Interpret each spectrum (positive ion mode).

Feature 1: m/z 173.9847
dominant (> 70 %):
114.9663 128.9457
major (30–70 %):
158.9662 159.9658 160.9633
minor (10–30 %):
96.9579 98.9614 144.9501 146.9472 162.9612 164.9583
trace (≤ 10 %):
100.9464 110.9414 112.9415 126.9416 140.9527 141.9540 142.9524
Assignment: Reads as inorganic or metal-containing ion. RT = 11.6 min

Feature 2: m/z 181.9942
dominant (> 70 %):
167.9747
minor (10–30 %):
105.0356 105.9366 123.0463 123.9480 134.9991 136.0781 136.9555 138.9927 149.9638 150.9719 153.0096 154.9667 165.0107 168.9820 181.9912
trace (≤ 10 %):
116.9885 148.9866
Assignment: Probably not a sample metabolite as such: calcium adduct ion, CaC6H7N2Cl+. RT = 11.9 min

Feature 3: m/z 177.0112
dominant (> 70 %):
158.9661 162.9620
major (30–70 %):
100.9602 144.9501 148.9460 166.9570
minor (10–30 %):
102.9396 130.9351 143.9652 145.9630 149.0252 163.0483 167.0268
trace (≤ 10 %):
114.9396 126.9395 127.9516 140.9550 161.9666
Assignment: Reads as inorganic or metal-containing ion. RT = 12.2 min

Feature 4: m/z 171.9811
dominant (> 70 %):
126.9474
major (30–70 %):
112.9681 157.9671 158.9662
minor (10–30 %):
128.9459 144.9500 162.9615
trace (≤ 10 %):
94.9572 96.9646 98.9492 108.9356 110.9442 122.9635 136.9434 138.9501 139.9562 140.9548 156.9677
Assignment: Reads as inorganic or metal-containing ion. RT = 12.3 min

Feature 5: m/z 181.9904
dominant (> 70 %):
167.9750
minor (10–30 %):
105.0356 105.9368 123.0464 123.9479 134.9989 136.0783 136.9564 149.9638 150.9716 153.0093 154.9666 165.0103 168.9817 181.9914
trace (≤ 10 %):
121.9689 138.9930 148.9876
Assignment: Probably not a sample metabolite as such: calcium adduct ion, CaC6H7N2Cl+. RT = 12.3 min

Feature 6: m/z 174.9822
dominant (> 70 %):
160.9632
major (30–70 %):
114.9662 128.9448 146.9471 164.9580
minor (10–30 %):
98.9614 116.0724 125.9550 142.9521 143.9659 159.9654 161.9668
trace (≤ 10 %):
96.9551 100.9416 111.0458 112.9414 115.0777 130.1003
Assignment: Reads as inorganic or metal-containing ion. RT = 12.4 min

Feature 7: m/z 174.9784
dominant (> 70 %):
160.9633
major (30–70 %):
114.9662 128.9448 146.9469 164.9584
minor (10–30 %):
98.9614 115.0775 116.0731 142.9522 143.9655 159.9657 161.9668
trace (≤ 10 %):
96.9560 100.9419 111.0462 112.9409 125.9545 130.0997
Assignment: Reads as inorganic or metal-containing ion. RT = 12.5 min

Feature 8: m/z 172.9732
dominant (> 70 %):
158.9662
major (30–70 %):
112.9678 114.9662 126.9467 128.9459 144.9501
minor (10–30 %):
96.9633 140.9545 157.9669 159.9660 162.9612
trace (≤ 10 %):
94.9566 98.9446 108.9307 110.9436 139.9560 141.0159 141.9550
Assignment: Reads as inorganic or metal-containing ion. RT = 12.7 min

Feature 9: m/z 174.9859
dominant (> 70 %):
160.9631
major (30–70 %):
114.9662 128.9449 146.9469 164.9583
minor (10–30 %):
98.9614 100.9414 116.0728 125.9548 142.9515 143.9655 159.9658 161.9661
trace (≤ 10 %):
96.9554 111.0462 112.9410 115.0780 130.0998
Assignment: Reads as inorganic or metal-containing ion. RT = 12.8 min

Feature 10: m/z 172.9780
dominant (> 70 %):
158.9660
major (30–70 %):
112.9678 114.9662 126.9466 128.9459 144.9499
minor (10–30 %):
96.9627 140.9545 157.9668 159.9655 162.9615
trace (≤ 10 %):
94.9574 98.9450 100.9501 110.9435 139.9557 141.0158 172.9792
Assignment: Reads as inorganic or metal-containing ion. RT = 12.9 min

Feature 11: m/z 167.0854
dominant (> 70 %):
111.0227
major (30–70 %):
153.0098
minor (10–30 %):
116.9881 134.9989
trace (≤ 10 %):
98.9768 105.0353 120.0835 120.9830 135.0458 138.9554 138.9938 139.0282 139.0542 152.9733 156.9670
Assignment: Probably not a sample metabolite as such: calcium adduct ion, CaC7H15N2+. RT = 12.9 min

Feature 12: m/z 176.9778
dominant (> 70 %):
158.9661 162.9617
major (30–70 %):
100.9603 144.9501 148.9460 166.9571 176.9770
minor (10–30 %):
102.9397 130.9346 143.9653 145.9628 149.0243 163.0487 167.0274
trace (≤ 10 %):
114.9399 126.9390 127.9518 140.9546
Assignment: Reads as inorganic or metal-containing ion. RT = 13.2 min

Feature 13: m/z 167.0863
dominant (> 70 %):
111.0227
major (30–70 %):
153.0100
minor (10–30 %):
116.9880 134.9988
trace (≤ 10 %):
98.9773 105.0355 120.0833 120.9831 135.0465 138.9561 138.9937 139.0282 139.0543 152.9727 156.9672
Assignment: Probably not a sample metabolite as such: calcium adduct ion, CaC7H15N2+. RT = 13.5 min

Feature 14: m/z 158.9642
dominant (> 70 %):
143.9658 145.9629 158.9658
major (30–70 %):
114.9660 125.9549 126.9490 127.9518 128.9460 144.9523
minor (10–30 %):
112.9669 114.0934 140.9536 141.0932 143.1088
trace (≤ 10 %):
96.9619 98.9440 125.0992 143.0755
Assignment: Reads as inorganic or metal-containing ion. RT = 13.6 min

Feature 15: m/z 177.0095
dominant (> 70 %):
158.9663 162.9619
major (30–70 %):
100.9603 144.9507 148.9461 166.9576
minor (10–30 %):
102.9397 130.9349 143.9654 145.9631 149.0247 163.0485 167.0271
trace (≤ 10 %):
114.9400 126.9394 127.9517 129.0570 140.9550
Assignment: Reads as inorganic or metal-containing ion. RT = 13.7 min

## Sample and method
MS platform: Bruker qTOF
Preparation in this study: 1 micromolar amino acid standard mix analysed on a Bruker HD qTOF.
Sample metadata: material: amino acid standard mix, 1 micromolar; run type: standard
Study: amino acid standard
MassIVE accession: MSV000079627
